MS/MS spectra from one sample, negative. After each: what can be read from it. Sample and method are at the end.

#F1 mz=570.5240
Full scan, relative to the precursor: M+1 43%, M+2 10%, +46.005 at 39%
570.5235 (100, C38H68NO2- precursor), 450.4686 (14, C30H60NO-), 451.4696 (6), 452.4651 (1), 106.0422 (1)
Annotation: [M-H]- of C38H69NO2; a weak lead is N-[2-(4-hydroxyphenyl)ethyl]triacontanamide, CCCCCCCCCCCCCCCCCCCCCCCCCCCCCC(=O)NCCc1ccc(O)cc1 or something close to it. tR 5.5 min. Energy setting: 20.
Candidates for C38H69NO2 [M-H]-, with the chance of each: N-[2-(4-hydroxyphenyl)ethyl]triacontanamide, CCCCCCCCCCCCCCCCCCCCCCCCCCCCCC(=O)NCCc1ccc(O)cc1, p=56%; none of these, p=44%

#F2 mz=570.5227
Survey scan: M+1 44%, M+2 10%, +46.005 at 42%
570.5261 (100, C38H68NO2- precursor), 450.4669 (17, C30H60NO-), 451.4719 (5), 119.0513 (1), 452.4842 (1, C30H62NO-), 560.6495 (1)
Annotation: [M-H]- of C38H69NO2; a weak lead is N-[2-(4-hydroxyphenyl)ethyl]triacontanamide, CCCCCCCCCCCCCCCCCCCCCCCCCCCCCC(=O)NCCc1ccc(O)cc1 or something close to it. tR 5.5 min. Energy setting: 20.
Candidates for C38H69NO2 [M-H]-, with the chance of each: N-[2-(4-hydroxyphenyl)ethyl]triacontanamide, CCCCCCCCCCCCCCCCCCCCCCCCCCCCCC(=O)NCCc1ccc(O)cc1, p=19%; none of these, p=81%

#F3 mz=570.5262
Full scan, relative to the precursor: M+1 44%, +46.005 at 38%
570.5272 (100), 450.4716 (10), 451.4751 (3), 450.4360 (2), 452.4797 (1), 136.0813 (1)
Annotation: The ion is C38H68NO2-. A better scan would help confirm this. tR 5.5 min. Energy setting: 20.

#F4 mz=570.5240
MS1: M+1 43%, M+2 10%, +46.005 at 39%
570.5232 (100, C38H68NO2- precursor), 450.4668 (15, C30H60NO-), 451.4675 (6), 452.4710 (1), 106.0357 (1)
Annotation: [M-H]- of C38H69NO2; probably N-[2-(4-hydroxyphenyl)ethyl]triacontanamide, CCCCCCCCCCCCCCCCCCCCCCCCCCCCCC(=O)NCCc1ccc(O)cc1 or a near isomer. A better scan would help confirm this. tR 5.5 min. Energy setting: 20.
Candidates for C38H69NO2 [M-H]-, with the chance of each: N-[2-(4-hydroxyphenyl)ethyl]triacontanamide, CCCCCCCCCCCCCCCCCCCCCCCCCCCCCC(=O)NCCc1ccc(O)cc1, p=71%; none of these, p=29%

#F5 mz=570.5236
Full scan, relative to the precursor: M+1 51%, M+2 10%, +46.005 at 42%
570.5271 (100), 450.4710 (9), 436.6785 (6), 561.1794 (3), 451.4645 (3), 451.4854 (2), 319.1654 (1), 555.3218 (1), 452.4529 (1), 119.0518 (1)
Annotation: Tentative composition C38H68NO2-. tR 5.5 min. Energy setting: 20.

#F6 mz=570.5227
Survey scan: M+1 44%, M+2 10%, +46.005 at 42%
570.5247 (100, C38H68NO2- precursor), 450.4671 (19, C30H60NO-), 451.4699 (7), 452.4692 (2), 106.0422 (1), 106.0354 (1), 119.0520 (1), 383.6831 (1)
Annotation: [M-H]- of C38H69NO2; probably N-[2-(4-hydroxyphenyl)ethyl]triacontanamide, CCCCCCCCCCCCCCCCCCCCCCCCCCCCCC(=O)NCCc1ccc(O)cc1 or a near isomer. Class: Phenols. A better scan would help confirm this. tR 5.5 min. Energy setting: 20.
Candidates for C38H69NO2 [M-H]-, with the chance of each: N-[2-(4-hydroxyphenyl)ethyl]triacontanamide, CCCCCCCCCCCCCCCCCCCCCCCCCCCCCC(=O)NCCc1ccc(O)cc1, p=71%; none of these, p=29%

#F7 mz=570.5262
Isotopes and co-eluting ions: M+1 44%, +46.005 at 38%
570.5271 (100, C38H68NO2- precursor), 450.4692 (14, C30H60NO-), 451.4676 (5), 451.4973 (1), 310.3289 (1), 106.0432 (1), 452.4836 (1, C30H62NO-), 119.0461 (1), 541.5063 (1), 448.4239 (1), 337.9088 (1), 560.6500 (1)
Annotation: [M-H]- of C38H69NO2; probably N-[2-(4-hydroxyphenyl)ethyl]triacontanamide, CCCCCCCCCCCCCCCCCCCCCCCCCCCCCC(=O)NCCc1ccc(O)cc1 or a near isomer. Class: Phenols. tR 5.5 min. Energy setting: 20.
Candidates for C38H69NO2 [M-H]-, with the chance of each: N-[2-(4-hydroxyphenyl)ethyl]triacontanamide, CCCCCCCCCCCCCCCCCCCCCCCCCCCCCC(=O)NCCc1ccc(O)cc1, p=74%; none of these, p=26%

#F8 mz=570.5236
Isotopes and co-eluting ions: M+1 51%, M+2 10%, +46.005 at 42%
570.5287 (100, C38H68NO2- precursor), 450.4693 (18, C30H60NO-), 451.4855 (6, C31H63O-), 464.9643 (1), 455.2358 (1), 364.1816 (1), 313.2296 (1), 452.4777 (1)
Annotation: [M-H]- of C38H69NO2; a weak lead is N-[2-(4-hydroxyphenyl)ethyl]triacontanamide, CCCCCCCCCCCCCCCCCCCCCCCCCCCCCC(=O)NCCc1ccc(O)cc1 or something close to it. tR 5.6 min. Energy setting: 20.
Candidates for C38H69NO2 [M-H]-, with the chance of each: N-[2-(4-hydroxyphenyl)ethyl]triacontanamide, CCCCCCCCCCCCCCCCCCCCCCCCCCCCCC(=O)NCCc1ccc(O)cc1, p=18%; CCCCCCCCCCCCCCCCCCCCCCCCCCCCCC(=O)NCCc1cccc(O)c1 (in silico), p=3%; none of these, p=79%

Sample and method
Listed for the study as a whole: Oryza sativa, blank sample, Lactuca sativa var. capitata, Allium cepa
MS platform: Waters Xevo G2 Q-Tof
Sample metadata: organism: Allium ampeloprasum; tissue: leaf, stem; growth med: soil (promix and vermiculite)
Study: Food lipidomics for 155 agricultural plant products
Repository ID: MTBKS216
